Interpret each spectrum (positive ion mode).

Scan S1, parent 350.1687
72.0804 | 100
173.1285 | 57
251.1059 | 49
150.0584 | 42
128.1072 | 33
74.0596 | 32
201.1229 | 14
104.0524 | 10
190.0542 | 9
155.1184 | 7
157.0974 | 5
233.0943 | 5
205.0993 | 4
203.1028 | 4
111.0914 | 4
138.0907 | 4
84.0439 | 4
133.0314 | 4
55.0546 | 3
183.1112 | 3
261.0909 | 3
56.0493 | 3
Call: By mass alone: 155.1184 C8H15N2O+, 128.1072 C7H14NO+, 74.0596 C3H8NO+, 72.0804 C4H10N+. RT = 1.7 min

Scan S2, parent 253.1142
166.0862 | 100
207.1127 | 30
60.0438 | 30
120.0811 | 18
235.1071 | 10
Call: By mass alone: 60.0438 C2H6NO+. RT = 1.7 min

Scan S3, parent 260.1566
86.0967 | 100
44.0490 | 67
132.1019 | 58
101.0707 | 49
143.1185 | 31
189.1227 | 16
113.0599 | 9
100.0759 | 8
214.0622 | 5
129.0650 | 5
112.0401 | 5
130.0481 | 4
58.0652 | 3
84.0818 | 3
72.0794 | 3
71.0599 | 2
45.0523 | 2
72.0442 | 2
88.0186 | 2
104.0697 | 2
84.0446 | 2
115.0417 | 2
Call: By mass alone: 86.0967 C5H12N+, 44.0490 C2H6N+. Commonly read as 86.0967 (leucine or isoleucine immonium), though other structures fit. RT = 1.7 min

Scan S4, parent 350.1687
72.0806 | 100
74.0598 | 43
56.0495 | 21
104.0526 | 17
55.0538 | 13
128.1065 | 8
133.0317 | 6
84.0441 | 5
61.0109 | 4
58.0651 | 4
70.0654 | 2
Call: By mass alone: 84.0441 C4H6NO+, 74.0598 C3H8NO+, 72.0806 C4H10N+, 56.0495 C3H6N+, 55.0538 C4H7+. RT = 1.7 min

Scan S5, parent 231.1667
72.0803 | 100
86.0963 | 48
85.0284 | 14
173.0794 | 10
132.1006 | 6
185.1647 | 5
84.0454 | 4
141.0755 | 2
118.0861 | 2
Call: C11H23N2O3+; most likely C11H22N2O3 as [M+H]+. No structure assigned. RT = 1.7 min.
Fragment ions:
- 185.1647: C10H21N2O+ loss of CH2O2
- 132.1006: C6H14NO2+ loss of C5H9NO
- 86.0963: C5H12N+ loss of C6H11NO3
- 85.0284: C4H5O2+ loss of C7H18N2O
- 72.0803: C4H10N+ loss of C7H13NO3

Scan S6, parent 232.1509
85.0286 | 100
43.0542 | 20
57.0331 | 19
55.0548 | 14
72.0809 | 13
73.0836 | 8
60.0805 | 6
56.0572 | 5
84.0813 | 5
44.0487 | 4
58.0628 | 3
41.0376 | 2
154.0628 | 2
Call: By mass alone: 60.0805 C3H10N+. RT = 1.7 min

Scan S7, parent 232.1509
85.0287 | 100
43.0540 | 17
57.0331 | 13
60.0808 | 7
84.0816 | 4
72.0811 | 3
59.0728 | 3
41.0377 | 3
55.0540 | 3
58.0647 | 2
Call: By mass alone: 60.0808 C3H10N+. RT = 1.7 min

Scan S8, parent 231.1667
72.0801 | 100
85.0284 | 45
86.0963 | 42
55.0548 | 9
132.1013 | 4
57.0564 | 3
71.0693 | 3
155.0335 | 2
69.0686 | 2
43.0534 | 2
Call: C11H23N2O3+; most likely C11H22N2O3 as [M+H]+. No structure assigned. Class: Carboxylic acids and derivatives. RT = 1.7 min.
Fragment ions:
- 86.0963: C5H12N+ loss of C6H11NO3
- 85.0284: C4H5O2+ loss of C7H18N2O
- 72.0801: C4H10N+ loss of C7H13NO3
- 55.0548: C4H7+ loss of C7H16N2O3

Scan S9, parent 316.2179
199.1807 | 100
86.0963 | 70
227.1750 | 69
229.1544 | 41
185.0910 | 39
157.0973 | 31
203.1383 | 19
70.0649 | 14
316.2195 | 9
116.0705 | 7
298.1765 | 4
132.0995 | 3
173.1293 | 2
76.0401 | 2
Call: By mass alone: 116.0705 C5H10NO2+, 86.0963 C5H12N+, 70.0649 C4H8N+. Commonly read as 86.0963 (leucine or isoleucine immonium), though other structures fit. RT = 1.7 min

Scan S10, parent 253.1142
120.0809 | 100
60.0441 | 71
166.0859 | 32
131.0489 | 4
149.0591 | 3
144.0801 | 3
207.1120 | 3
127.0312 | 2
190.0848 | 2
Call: By mass alone: 60.0441 C2H6NO+. RT = 1.7 min

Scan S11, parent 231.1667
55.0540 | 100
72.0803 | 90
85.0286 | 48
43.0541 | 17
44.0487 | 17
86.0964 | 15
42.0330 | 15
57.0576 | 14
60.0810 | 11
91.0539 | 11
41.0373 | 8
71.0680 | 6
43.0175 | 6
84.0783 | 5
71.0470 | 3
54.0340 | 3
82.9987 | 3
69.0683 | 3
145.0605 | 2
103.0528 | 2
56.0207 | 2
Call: By mass alone: 60.0810 C3H10N+. RT = 1.7 min

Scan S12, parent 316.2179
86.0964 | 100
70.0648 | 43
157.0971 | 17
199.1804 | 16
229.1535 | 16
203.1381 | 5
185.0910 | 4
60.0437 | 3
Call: By mass alone: 86.0964 C5H12N+, 70.0648 C4H8N+. Commonly read as 86.0964 (leucine or isoleucine immonium), 70.0648 (proline immonium), though other structures fit. RT = 1.7 min

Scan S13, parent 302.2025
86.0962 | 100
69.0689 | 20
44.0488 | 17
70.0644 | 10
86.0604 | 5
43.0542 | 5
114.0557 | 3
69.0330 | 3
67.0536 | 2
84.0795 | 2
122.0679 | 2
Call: By mass alone: 86.0962 C5H12N+, 86.0604 C4H8NO+, 70.0644 C4H8N+, 69.0689 C5H9+, 44.0488 C2H6N+, 43.0542 C3H7+. Commonly read as 86.0962 (leucine or isoleucine immonium), though other structures fit. RT = 1.8 min

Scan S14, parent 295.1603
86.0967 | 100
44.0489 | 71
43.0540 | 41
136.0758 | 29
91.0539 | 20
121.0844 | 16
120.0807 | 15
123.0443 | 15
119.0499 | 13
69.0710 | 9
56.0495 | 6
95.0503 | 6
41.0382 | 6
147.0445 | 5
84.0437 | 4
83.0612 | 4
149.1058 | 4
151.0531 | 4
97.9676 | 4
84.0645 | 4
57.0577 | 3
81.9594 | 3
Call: By mass alone: 120.0807 C8H10N+, 91.0539 C7H7+, 86.0967 C5H12N+, 56.0495 C3H6N+, 44.0489 C2H6N+, 43.0540 C3H7+, 41.0382 C3H5+. Commonly read as 120.0807 (phenylalanine immonium), 91.0539 (benzyl or tropylium), 86.0967 (leucine or isoleucine immonium), though other structures fit. Candidate ion formulas, none certain: C10H23N4O6+ 0.19. RT = 1.7 min

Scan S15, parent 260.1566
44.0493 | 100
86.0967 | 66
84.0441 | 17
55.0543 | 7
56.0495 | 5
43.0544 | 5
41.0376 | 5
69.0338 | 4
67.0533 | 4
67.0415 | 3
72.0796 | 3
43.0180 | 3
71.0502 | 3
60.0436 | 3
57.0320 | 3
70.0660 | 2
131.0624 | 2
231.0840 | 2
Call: By mass alone: 86.0967 C5H12N+, 56.0495 C3H6N+, 55.0543 C4H7+, 44.0493 C2H6N+. Commonly read as 86.0967 (leucine or isoleucine immonium), though other structures fit. RT = 1.7 min

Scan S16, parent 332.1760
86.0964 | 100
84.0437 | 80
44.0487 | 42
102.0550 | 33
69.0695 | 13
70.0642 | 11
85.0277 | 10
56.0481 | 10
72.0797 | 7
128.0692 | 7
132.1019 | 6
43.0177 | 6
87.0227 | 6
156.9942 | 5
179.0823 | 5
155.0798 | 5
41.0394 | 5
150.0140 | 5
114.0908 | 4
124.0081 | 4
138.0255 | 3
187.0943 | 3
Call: By mass alone: 102.0550 C4H8NO2+, 86.0964 C5H12N+, 85.0277 C4H5O2+, 84.0437 C4H6NO+, 72.0797 C4H10N+, 70.0642 C4H8N+, 69.0695 C5H9+, 44.0487 C2H6N+, 43.0177 C2H3O+. Commonly read as 86.0964 (leucine or isoleucine immonium), 84.0437 (glutamate or glutamine fragment), though other structures fit. RT = 1.7 min

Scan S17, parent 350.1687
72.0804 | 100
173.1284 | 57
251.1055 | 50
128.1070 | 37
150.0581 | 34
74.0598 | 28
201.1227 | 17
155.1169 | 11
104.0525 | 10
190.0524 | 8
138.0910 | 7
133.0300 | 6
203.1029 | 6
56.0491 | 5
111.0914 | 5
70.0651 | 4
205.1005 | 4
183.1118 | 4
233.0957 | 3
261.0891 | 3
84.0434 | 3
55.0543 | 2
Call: By mass alone: 74.0598 C3H8NO+, 72.0804 C4H10N+, 56.0491 C3H6N+. RT = 1.7 min

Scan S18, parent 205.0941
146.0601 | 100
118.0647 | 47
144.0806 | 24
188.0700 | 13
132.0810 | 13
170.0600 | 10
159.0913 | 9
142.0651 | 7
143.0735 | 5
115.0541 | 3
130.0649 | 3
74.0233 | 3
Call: By mass alone: 132.0810 C9H10N+. Candidate ion formulas, none certain: C9H14N2NaO2+ 0.10. RT = 1.8 min

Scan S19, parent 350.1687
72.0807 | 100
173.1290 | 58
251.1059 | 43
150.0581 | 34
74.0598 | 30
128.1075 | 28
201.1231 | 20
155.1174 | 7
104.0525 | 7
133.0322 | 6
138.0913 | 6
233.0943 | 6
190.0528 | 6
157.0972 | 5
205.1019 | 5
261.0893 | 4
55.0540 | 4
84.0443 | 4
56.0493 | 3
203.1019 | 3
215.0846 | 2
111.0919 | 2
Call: By mass alone: 128.1075 C7H14NO+, 74.0598 C3H8NO+, 72.0807 C4H10N+. RT = 1.7 min

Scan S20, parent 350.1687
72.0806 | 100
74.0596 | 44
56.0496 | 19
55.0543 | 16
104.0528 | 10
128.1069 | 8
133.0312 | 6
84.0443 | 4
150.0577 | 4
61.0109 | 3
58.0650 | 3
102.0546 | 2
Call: By mass alone: 74.0596 C3H8NO+, 72.0806 C4H10N+, 56.0496 C3H6N+, 55.0543 C4H7+. RT = 1.7 min

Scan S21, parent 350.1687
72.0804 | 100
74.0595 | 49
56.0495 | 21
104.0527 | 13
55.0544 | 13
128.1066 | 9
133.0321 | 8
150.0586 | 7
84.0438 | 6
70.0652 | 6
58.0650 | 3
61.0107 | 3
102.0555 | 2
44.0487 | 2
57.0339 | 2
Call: By mass alone: 84.0438 C4H6NO+, 74.0595 C3H8NO+, 72.0804 C4H10N+, 70.0652 C4H8N+, 56.0495 C3H6N+, 55.0544 C4H7+. RT = 1.7 min

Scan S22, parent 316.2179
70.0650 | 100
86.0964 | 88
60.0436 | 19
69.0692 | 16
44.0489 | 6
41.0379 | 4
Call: By mass alone: 86.0964 C5H12N+, 70.0650 C4H8N+, 69.0692 C5H9+, 60.0436 C2H6NO+, 44.0489 C2H6N+. Commonly read as 86.0964 (leucine or isoleucine immonium), 70.0650 (proline immonium), though other structures fit. RT = 1.7 min

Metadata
Sample origin: Penicillium atrosanguineum
Instrument: 6545 Q-TOF LC/MS
Preparation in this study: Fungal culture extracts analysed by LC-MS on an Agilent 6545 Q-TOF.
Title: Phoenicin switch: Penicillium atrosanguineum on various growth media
